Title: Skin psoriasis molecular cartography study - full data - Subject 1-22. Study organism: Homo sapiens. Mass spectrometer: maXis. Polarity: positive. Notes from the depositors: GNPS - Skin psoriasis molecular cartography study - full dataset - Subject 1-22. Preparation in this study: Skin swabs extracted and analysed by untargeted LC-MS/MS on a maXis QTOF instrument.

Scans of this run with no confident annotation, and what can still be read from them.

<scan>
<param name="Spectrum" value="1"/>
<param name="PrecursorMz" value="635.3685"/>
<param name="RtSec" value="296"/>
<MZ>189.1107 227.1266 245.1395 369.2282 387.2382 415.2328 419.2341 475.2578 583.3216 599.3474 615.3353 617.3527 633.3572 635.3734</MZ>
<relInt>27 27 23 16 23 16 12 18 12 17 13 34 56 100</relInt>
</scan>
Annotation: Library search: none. No confident formula. Mass differences fit H2O to 617.3527, 2 H2O to 599.3474.

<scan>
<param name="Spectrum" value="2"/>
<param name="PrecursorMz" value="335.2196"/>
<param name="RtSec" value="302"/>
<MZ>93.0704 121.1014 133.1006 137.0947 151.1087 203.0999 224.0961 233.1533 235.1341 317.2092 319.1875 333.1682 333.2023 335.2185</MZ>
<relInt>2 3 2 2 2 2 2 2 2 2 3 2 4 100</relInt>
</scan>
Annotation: Best ion formula, uncertain: C20H31O4+. A better scan would help confirm this.

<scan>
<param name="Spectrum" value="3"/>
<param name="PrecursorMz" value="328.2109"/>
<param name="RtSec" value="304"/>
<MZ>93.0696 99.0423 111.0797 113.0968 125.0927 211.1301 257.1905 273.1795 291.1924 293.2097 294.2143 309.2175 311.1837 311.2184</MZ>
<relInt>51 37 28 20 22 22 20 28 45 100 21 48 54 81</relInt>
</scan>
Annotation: Best ion formula, uncertain: C17H30NO5+. A better scan would help confirm this. Some main peaks are unassigned, so the spectrum may be mixed.

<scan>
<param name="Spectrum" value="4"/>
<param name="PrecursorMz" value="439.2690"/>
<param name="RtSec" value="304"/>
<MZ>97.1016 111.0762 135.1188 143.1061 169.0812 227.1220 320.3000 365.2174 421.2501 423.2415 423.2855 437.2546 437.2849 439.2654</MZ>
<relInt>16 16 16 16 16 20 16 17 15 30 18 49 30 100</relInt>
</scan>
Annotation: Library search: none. No confident formula. Small ions: 97.1016 C7H13+.

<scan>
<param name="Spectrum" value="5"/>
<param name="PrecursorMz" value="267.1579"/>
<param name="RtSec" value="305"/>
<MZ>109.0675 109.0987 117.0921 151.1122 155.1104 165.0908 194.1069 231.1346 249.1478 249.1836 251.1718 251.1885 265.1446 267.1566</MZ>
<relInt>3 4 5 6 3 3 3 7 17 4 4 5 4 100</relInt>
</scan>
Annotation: Best ion formula, uncertain: C15H23O4+.

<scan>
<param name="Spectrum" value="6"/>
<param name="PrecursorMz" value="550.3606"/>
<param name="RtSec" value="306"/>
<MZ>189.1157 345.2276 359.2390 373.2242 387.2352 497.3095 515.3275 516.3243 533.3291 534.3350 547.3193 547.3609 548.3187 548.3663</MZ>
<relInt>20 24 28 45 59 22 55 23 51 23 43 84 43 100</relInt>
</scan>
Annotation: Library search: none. No confident formula. Mass differences fit NH3 to 533.3291.

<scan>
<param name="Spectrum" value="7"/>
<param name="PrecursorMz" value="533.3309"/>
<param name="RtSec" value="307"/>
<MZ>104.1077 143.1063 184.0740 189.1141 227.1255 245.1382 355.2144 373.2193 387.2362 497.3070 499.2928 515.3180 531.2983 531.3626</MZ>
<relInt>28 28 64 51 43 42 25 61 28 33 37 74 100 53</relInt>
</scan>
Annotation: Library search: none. No confident formula. Mass differences fit H2O to 515.3180, 2 H2O to 497.3070.

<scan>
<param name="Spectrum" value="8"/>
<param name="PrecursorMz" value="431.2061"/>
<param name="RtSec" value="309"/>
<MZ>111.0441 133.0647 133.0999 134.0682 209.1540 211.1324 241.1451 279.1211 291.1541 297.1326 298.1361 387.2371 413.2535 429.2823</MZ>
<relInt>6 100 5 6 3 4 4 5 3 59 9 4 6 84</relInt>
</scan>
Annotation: Best ion formula, uncertain: C24H31O7+. A better scan would help confirm this.
Peak assignments: 297.1326 C15H21O6+ | 279.1211 C15H19O5+ | 211.1324 C12H19O3+ | 133.0999 C10H13+ | 133.0647 C9H9O+ | 111.0441 C6H7O2+

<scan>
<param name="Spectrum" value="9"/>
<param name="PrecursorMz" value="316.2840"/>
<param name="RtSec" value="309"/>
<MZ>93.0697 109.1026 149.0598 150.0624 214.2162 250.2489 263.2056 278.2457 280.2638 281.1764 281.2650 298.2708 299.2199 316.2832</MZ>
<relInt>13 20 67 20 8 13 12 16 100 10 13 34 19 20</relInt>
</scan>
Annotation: C18H38NO3+; most likely C18H37NO3 as [M+H]+. No structure assigned.

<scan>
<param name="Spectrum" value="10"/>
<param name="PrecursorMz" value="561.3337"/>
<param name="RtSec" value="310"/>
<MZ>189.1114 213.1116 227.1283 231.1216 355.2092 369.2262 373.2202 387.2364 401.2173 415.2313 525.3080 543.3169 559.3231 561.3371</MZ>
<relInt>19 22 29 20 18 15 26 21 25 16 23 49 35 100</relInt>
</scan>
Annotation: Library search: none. No confident formula. Mass differences fit 2 H2O to 525.3080.

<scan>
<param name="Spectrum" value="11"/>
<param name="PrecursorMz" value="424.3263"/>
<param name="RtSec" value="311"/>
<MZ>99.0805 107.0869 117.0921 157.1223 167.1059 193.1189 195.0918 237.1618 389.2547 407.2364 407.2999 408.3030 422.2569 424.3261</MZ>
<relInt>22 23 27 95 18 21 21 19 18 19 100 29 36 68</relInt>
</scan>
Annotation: The ion is C21H46NO7+. A better scan would help confirm this.

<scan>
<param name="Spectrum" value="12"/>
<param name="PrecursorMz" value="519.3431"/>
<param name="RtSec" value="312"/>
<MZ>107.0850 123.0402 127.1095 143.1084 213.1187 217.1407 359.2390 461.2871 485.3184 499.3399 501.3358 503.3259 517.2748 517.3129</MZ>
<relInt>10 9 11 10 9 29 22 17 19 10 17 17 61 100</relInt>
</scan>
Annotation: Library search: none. No confident formula. Small ions: 107.0850 C8H11+.

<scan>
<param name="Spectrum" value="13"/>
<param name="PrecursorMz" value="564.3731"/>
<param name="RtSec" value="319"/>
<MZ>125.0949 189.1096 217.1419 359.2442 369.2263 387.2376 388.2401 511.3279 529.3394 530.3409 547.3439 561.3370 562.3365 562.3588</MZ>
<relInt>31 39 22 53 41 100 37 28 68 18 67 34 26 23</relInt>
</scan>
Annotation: Best ion formula, uncertain: C28H54NO10+.

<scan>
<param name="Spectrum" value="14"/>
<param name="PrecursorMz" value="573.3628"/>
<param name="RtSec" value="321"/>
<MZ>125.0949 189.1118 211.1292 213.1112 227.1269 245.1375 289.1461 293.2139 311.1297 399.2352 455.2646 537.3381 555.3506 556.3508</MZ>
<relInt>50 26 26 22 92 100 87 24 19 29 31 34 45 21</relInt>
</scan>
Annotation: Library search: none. Tentative formulas, best first: C31H49N4O6+ (85% of fragment height). Mass differences fit H2O to 555.3506, 2 H2O to 537.3381.

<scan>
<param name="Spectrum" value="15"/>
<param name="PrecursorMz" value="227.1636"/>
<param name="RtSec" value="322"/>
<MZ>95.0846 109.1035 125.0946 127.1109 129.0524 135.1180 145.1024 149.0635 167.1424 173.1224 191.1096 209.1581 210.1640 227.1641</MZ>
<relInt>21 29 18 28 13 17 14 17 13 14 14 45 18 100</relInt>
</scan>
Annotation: The ion is C13H23O3+.

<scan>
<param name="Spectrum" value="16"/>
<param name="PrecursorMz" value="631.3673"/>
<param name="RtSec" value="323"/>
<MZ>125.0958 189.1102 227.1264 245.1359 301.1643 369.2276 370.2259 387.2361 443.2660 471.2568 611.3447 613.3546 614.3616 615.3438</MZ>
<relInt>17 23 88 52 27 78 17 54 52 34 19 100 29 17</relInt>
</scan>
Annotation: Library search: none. No confident formula. Mass differences fit H2O to 613.3546.

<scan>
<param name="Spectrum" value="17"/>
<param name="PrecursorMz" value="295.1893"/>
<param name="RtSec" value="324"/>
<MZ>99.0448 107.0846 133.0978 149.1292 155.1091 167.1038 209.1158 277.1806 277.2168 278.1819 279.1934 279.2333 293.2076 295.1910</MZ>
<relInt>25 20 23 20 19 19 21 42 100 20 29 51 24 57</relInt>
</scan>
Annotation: Best ion formula, uncertain: C17H27O4+. Some main peaks are unassigned, so the spectrum may be mixed.

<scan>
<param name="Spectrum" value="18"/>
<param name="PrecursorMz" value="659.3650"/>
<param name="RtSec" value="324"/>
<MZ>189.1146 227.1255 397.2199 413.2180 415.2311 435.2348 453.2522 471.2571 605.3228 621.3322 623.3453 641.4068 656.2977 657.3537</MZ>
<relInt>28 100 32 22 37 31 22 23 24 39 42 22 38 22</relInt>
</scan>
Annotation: Best ion formula, uncertain: C33H55O13+. A better scan would help confirm this.

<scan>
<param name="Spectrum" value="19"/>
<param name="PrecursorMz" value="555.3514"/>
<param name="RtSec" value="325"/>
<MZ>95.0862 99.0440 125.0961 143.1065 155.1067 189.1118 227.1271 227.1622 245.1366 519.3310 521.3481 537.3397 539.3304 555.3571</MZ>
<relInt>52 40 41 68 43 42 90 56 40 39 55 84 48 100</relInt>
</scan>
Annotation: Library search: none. No confident formula. Mass differences fit H2O to 537.3397, 2 H2O to 519.3310. Small ions: 155.1067 C9H15O2+, 143.1065 C8H15O2+, 125.0961 C8H13O+, 95.0862 C7H11+.

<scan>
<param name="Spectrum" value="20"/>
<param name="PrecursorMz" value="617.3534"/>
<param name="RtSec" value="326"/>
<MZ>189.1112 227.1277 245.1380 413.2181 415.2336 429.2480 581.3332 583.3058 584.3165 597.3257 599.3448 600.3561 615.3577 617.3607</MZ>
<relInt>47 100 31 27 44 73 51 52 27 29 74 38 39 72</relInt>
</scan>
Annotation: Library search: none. Tentative formulas, best first: C32H49N4O8+ (86% of fragment height). Mass differences fit 2 H2O to 581.3332.

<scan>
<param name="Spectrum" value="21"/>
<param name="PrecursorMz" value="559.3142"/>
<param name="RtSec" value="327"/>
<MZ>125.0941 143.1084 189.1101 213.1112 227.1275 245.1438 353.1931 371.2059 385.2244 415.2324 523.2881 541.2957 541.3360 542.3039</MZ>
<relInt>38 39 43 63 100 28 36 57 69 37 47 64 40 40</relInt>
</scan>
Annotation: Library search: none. No confident formula. Mass differences fit 2 H2O to 523.2881.

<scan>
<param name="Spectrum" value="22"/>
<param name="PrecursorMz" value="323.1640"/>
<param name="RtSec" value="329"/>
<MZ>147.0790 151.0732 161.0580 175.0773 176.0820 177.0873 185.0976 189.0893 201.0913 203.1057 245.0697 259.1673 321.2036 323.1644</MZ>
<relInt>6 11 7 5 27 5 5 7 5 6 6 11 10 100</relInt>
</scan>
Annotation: Best ion formula, uncertain: C21H23O3+.

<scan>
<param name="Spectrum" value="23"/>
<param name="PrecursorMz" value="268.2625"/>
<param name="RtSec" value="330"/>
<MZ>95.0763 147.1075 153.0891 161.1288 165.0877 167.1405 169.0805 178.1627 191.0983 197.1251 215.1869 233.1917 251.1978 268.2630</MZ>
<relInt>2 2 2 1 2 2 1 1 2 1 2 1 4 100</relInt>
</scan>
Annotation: Best ion formula, uncertain: C17H34NO+. A better scan would help confirm this.

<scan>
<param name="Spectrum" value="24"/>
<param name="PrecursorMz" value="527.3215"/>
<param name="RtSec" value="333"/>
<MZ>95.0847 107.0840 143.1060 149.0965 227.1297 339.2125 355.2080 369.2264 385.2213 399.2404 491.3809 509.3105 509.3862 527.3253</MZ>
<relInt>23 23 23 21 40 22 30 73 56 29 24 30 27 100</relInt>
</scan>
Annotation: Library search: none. Tentative formulas, best first: C29H43N4O5+ (82% of fragment height). Mass differences fit H2O to 509.3105. Small ions: 149.0965 C10H13O+, 95.0847 C7H11+.

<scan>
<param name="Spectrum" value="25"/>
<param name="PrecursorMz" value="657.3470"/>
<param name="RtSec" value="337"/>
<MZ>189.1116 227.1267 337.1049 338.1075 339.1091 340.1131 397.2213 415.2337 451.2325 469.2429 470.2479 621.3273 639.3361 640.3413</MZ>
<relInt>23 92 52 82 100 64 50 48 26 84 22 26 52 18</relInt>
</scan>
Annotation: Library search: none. Tentative formulas, best first: C38H49N4O4S+ (98% of fragment height). Mass differences fit H2O to 639.3361.

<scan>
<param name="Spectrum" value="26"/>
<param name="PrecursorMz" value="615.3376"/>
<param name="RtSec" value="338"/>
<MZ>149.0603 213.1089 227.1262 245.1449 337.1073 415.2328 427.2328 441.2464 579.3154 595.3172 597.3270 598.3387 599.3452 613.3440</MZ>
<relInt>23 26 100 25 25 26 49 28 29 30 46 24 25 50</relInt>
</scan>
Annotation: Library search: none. No confident formula. Mass differences fit H2O to 597.3270, 2 H2O to 579.3154.

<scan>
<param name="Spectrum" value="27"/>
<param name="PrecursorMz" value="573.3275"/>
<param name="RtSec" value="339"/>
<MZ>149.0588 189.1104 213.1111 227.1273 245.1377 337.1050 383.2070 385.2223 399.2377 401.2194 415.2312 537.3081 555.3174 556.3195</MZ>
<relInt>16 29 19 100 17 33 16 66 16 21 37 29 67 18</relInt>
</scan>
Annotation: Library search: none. Tentative formulas, best first: C30H45N4O7+ (91% of fragment height). Mass differences fit H2O to 555.3174.

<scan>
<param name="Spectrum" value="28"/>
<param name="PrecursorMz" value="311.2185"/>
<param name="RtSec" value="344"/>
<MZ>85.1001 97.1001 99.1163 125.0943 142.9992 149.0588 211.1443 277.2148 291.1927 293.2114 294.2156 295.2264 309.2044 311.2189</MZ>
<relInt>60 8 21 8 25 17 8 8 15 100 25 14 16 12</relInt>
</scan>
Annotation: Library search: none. No confident formula. Small ions: 99.1163 C7H15+, 97.1001 C7H13+, 85.1001 C6H13+.

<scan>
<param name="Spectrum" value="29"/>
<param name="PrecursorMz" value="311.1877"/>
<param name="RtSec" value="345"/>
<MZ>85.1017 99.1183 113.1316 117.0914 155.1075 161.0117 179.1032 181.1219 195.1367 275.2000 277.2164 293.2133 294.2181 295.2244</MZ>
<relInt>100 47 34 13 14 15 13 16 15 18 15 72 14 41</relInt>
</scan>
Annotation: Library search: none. No confident formula. Small ions: 117.0914 C6H13O2+, 113.1316 C8H17+, 85.1017 C6H13+.
